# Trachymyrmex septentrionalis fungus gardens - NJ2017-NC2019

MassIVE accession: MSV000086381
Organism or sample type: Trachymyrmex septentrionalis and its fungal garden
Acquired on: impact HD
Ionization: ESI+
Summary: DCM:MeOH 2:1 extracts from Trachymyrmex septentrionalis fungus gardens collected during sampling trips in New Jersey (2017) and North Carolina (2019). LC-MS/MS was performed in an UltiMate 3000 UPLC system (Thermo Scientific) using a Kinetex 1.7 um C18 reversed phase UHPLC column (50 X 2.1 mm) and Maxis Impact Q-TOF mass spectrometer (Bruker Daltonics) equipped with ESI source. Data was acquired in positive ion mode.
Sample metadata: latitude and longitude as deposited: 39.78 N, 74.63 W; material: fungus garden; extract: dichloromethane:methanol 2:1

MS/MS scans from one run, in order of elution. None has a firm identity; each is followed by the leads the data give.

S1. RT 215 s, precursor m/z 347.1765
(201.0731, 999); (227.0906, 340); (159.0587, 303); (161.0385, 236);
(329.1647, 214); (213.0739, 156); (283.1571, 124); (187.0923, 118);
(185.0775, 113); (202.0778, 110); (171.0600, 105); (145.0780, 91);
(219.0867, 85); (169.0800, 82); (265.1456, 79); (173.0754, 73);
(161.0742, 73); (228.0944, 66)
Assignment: Best ion formula, uncertain: C22H23N2O2+. This ion alone may not settle the call. Some main peaks are unassigned, so the spectrum may be mixed.

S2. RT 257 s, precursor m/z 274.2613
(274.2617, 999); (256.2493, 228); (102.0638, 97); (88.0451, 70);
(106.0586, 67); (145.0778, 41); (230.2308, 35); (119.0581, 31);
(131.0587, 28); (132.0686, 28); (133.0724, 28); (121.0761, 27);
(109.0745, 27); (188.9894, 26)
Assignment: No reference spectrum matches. Formula: undetermined. Neutral losses: H2O to 256.2493.

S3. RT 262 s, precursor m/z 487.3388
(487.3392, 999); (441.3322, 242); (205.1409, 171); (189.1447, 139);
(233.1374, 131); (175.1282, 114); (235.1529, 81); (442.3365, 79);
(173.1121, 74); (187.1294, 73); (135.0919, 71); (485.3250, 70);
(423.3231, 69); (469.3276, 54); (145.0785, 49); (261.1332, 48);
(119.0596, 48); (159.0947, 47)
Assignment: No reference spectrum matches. Formula: undetermined. Neutral losses: H2O to 469.3276, CH2O2 to 441.3322. Small ions: 135.0919 C8H11N2+.

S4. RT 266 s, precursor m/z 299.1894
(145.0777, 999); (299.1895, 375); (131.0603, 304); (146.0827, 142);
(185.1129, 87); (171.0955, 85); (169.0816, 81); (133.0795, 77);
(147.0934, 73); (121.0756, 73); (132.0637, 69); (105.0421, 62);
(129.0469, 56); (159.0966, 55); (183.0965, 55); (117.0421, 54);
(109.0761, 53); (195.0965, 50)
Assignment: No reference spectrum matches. Formula: undetermined. Small ions: 121.0756 C7H9N2+, 109.0761 C6H9N2+.

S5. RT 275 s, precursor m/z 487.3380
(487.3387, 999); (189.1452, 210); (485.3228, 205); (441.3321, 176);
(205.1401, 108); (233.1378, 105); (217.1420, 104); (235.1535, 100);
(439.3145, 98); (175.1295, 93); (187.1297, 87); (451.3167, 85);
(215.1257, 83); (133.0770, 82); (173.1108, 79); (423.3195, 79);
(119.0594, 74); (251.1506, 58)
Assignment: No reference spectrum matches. Formula: undetermined. Neutral losses: 2 H2O to 451.3167, CH2O2 to 441.3321.

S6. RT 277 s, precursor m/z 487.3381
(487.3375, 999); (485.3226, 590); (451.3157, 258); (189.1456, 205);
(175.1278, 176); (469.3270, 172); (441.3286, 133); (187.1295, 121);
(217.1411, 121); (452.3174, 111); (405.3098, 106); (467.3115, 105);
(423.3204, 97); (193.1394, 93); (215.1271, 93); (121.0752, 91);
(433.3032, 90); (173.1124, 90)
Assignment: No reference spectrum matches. Formula: undetermined. Neutral losses: H2O to 469.3270, 2 H2O to 451.3157, CH2O2 + H2O to 423.3204.

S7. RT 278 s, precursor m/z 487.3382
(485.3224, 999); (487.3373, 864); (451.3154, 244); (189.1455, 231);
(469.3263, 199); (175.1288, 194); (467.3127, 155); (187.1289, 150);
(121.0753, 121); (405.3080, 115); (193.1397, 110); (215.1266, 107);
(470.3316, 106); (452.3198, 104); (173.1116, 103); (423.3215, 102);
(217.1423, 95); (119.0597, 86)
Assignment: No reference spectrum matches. Candidate ion formulas, none certain: C25H47N2O7+ (46% of fragment height). Top candidate: [M+H]+ of C25H46N2O7. Under C25H47N2O7+: main product ions: 469.3263 C25H45N2O6+, 451.3154 C25H43N2O5+, 423.3215 C24H43N2O4+, 121.0753 C7H9N2+, 119.0597 C7H7N2+. Neutral losses: H2O to 469.3263, 2 H2O to 451.3154, CH2O2 + H2O to 423.3215.

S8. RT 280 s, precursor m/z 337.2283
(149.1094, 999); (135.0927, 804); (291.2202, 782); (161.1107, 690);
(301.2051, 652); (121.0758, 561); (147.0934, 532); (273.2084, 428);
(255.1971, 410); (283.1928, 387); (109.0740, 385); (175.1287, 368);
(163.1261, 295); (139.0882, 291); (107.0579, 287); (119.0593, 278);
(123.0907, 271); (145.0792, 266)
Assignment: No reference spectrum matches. Formula: undetermined. Small ions: 121.0758 C7H9N2+.

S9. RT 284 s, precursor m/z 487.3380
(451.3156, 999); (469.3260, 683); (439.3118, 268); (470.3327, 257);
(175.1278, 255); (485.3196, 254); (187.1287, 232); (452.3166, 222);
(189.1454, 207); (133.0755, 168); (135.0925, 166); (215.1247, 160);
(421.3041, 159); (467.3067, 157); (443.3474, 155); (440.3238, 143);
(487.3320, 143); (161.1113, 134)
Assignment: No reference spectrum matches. Formula: undetermined. Neutral losses: H2O to 469.3260, 2 H2O to 451.3156, CO2 to 443.3474.

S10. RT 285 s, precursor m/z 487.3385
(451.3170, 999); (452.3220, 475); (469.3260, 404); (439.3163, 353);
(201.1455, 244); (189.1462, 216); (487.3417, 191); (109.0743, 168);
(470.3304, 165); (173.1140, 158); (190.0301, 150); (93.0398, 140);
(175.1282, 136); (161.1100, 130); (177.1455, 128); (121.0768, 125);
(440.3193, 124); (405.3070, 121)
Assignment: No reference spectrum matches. Formula: undetermined. Neutral losses: H2O to 469.3260, 2 H2O to 451.3170.

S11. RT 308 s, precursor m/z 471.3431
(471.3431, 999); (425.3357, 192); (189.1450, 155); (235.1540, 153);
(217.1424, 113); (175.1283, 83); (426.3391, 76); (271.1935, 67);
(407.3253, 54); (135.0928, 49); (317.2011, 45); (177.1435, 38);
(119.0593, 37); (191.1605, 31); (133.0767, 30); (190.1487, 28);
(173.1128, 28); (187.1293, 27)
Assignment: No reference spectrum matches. Formula: undetermined. Neutral losses: CH2O2 to 425.3357, CH2O2 + H2O to 407.3253.

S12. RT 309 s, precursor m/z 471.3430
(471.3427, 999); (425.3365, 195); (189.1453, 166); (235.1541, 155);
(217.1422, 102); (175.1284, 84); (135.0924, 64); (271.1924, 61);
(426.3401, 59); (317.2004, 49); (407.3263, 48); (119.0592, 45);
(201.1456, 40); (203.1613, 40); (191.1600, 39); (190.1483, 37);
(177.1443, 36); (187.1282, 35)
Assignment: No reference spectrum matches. Formula: undetermined. Neutral losses: CH2O2 to 425.3365, CH2O2 + H2O to 407.3263.

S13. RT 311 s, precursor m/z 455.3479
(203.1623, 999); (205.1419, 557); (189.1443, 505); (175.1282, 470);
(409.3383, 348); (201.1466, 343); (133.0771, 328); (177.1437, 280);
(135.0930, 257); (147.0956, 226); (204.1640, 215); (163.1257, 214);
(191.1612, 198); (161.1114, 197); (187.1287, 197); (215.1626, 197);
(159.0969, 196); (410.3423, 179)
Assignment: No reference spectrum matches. Formula: undetermined.

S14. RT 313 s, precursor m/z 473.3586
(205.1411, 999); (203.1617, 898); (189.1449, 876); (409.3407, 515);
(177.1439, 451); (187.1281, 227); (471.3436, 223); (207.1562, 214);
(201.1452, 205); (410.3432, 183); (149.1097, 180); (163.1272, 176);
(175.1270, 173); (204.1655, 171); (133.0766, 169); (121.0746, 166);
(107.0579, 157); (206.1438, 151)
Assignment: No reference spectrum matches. Formula: undetermined. Neutral losses: CH2O2 + H2O to 409.3407.

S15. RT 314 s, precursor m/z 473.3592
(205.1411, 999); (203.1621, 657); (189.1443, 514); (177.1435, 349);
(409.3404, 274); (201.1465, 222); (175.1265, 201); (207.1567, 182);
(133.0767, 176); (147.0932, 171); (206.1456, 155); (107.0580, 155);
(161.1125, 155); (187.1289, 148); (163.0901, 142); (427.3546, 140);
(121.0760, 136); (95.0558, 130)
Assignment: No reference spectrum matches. Formula: undetermined. Small ions: 121.0760 C7H9N2+.

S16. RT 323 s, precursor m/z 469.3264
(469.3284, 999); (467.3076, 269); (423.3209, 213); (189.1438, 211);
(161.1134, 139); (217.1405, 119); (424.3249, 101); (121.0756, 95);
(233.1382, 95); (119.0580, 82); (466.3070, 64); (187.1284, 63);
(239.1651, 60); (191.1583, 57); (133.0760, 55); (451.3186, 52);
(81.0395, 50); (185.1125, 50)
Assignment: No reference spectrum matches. Formula: undetermined. Neutral losses: CH2O2 to 423.3209. Small ions: 133.0760 C8H9N2+, 121.0756 C7H9N2+.

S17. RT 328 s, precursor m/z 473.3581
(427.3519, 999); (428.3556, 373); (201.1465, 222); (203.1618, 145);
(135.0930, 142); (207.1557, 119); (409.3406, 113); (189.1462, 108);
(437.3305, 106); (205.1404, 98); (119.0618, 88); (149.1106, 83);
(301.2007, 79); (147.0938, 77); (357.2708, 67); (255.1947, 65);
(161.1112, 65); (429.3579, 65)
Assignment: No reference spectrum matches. Formula: undetermined. Neutral losses: CH2O2 to 427.3519, CH2O2 + H2O to 409.3406.

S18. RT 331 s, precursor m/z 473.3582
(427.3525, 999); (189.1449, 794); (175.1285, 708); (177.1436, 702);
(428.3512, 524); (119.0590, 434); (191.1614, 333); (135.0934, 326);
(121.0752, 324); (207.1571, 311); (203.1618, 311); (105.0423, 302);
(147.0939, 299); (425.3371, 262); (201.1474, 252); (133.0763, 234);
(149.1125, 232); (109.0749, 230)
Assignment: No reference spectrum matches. Formula: undetermined. Neutral losses: CH2O2 to 427.3525. Small ions: 133.0763 C8H9N2+.

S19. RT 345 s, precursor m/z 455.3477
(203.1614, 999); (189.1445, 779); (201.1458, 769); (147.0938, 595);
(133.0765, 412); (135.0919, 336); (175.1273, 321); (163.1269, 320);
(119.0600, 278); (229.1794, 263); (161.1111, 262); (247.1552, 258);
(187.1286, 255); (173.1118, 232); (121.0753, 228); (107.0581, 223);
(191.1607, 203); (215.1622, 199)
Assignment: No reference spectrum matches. Formula: undetermined. Small ions: 135.0919 C8H11N2+, 119.0600 C7H7N2+.

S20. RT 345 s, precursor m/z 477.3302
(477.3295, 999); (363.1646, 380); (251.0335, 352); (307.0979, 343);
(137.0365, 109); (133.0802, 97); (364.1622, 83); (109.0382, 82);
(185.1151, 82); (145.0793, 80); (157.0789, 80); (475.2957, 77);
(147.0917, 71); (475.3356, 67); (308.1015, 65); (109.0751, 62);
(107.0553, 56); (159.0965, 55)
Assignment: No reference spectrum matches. Formula: undetermined. Small ions: 147.0917 C9H11N2+.

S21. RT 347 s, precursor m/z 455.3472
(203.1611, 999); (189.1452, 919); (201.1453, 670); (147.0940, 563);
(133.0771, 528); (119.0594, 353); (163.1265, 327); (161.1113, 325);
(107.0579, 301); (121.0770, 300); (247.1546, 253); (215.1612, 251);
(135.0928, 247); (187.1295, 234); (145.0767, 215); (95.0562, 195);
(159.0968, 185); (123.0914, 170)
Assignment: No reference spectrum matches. Formula: undetermined. Small ions: 123.0914 C7H11N2+.

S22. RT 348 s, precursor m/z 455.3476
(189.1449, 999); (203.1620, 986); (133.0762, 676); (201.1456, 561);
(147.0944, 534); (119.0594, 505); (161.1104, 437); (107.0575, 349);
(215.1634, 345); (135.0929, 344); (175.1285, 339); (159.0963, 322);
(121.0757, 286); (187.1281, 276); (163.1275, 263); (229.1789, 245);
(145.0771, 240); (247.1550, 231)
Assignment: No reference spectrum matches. Formula: undetermined. Small ions: 133.0762 C8H9N2+, 121.0757 C7H9N2+.

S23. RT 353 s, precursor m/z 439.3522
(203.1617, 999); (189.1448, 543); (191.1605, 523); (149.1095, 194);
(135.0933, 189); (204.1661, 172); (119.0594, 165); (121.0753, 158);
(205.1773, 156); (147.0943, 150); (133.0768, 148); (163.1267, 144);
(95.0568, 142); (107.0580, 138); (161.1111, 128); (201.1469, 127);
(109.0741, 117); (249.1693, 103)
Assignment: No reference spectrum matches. Formula: undetermined.

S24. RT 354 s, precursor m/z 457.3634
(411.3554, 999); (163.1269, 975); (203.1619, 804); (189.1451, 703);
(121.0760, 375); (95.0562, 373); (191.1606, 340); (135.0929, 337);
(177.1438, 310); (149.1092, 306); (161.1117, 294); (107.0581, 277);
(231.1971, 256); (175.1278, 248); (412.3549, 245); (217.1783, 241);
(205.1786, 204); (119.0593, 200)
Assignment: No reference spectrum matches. Formula: undetermined. Small ions: 121.0760 C7H9N2+.

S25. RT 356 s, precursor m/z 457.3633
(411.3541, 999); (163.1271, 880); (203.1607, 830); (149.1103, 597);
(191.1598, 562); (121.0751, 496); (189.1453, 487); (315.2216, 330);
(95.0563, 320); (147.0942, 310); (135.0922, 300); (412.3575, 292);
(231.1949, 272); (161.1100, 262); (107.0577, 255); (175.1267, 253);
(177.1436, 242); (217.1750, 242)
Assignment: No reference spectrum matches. Formula: undetermined.
